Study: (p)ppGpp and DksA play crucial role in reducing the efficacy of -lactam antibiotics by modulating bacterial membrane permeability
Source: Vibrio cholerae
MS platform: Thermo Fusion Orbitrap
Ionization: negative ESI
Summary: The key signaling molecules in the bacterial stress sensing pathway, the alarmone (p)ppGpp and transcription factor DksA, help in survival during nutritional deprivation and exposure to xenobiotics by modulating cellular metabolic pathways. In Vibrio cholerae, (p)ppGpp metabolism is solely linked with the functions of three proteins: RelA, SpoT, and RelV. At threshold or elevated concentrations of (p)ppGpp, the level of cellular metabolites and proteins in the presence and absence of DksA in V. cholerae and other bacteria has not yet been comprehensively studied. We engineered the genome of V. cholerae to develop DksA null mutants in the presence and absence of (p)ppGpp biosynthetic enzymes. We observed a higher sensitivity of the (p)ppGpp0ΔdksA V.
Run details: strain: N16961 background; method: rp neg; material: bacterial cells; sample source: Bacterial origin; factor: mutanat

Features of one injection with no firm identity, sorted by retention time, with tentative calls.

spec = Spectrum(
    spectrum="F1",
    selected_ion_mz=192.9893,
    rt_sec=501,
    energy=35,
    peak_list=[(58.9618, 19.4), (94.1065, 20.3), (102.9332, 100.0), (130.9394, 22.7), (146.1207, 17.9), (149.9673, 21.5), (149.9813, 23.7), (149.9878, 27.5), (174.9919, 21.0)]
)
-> Likely inorganic or metal-containing ion.

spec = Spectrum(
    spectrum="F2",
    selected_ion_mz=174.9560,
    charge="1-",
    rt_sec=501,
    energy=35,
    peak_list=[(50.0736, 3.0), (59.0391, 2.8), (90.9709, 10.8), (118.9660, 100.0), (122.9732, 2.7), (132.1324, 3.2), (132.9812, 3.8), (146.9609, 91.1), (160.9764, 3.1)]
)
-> Probably not a sample metabolite as such: calcium adduct ion, CaC3H3O6-.

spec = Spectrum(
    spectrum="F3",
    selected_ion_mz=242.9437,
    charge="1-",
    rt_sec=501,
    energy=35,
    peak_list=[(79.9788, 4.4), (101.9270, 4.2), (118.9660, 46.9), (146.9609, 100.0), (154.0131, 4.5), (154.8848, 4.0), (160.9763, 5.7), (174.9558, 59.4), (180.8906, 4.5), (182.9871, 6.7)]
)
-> Likely inorganic or metal-containing ion. This scan alone may not settle the call.

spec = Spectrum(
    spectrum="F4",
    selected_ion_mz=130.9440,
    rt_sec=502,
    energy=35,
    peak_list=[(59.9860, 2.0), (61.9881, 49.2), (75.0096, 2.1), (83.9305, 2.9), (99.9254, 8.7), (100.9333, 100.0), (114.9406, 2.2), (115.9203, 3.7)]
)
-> Likely inorganic or metal-containing ion.

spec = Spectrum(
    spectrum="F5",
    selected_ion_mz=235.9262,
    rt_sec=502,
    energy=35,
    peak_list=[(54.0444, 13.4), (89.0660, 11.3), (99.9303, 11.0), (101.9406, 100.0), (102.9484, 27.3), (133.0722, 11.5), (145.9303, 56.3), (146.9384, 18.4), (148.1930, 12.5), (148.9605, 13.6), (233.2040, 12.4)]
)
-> Likely inorganic or metal-containing ion.

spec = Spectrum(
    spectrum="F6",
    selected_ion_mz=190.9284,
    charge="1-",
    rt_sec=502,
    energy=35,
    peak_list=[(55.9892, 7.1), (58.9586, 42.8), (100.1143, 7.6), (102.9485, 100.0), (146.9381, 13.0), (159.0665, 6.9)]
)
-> Likely inorganic or metal-containing ion.

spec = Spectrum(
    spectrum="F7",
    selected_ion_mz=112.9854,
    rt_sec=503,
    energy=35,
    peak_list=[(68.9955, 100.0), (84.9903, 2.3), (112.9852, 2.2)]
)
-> Likely Trifluoroacetic acid, O=C(O)C(F)(F)F (C2HF3O2, [M-H]-). Likely class: Carboxylic acids and derivatives.
Structure candidates for C2HF3O2 [M-H]-, most likely first: 0.81 Trifluoroacetic acid, O=C(O)C(F)(F)F | 0.19 other
Assigned peaks: 68.9955: CF3- (loss of CO2) | 112.9852: precursor

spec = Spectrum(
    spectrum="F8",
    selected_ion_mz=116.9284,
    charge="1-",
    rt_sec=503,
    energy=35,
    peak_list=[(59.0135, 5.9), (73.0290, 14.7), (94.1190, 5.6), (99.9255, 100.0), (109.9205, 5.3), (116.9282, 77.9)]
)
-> Unknown.

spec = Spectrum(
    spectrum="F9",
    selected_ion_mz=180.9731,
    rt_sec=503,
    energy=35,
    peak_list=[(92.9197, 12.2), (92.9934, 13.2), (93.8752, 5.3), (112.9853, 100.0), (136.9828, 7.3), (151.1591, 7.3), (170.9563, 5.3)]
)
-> Likely inorganic or metal-containing ion. This scan alone may not settle the call.

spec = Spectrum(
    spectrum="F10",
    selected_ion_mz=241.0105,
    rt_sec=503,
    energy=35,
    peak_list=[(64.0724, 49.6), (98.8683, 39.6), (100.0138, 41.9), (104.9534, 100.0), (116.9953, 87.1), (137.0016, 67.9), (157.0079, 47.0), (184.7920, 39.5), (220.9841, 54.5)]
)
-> Ion formula C6H4F7O2-; adduct and structure open. This scan alone may not settle the call.

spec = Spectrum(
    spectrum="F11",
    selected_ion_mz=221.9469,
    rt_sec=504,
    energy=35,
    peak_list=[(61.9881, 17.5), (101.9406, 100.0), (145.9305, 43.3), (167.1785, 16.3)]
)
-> Likely inorganic or metal-containing ion. This scan alone may not settle the call.

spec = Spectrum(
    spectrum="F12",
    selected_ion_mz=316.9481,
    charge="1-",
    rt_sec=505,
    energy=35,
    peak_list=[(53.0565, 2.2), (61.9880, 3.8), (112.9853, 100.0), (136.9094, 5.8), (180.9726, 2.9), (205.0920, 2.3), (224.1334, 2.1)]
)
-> Likely inorganic or metal-containing ion.

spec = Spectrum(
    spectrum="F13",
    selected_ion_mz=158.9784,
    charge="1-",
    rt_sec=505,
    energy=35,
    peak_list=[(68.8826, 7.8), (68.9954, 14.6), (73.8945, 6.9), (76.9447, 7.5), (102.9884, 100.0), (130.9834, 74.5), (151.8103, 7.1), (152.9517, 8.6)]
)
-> Probably not a sample metabolite as such: magnesium adduct ion, MgC3H3O6-. This scan alone may not settle the call.

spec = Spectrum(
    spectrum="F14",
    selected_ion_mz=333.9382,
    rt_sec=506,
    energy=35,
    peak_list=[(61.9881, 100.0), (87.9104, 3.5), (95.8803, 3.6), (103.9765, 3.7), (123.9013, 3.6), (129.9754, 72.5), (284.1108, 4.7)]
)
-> Probably not a sample metabolite as such: salt cluster ion, C4NO7F6Na2-. This scan alone may not settle the call.

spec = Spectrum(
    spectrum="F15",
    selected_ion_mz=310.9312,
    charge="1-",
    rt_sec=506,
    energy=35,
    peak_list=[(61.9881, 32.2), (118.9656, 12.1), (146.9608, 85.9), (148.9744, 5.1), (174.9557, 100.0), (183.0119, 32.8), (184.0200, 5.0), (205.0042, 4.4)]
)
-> Likely inorganic or metal-containing ion.

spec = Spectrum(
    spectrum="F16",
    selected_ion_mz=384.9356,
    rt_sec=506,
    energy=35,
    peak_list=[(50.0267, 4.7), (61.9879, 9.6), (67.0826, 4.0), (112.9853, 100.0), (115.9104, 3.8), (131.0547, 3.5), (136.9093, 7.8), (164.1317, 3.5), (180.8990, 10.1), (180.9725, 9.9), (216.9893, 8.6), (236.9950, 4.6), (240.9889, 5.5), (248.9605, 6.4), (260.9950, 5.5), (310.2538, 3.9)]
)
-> Probably not a sample metabolite as such: salt cluster ion, C6O6F9Na2-.

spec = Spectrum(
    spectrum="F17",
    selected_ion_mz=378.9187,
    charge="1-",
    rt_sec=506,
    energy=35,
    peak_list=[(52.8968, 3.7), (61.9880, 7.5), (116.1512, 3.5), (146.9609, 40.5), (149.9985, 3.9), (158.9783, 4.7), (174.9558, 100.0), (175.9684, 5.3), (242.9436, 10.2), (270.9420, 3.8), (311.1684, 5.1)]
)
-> Likely inorganic or metal-containing ion.

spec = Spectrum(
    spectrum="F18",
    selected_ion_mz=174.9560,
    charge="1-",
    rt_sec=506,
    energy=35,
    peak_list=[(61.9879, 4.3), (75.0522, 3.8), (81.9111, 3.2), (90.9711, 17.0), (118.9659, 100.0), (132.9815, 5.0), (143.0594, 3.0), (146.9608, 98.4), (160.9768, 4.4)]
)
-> Probably not a sample metabolite as such: calcium adduct ion, CaC3H3O6-.

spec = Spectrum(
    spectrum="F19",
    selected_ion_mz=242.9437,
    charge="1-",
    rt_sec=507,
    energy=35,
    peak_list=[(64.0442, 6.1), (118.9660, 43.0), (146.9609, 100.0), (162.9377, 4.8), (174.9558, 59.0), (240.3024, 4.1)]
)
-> Likely inorganic or metal-containing ion. This scan alone may not settle the call.
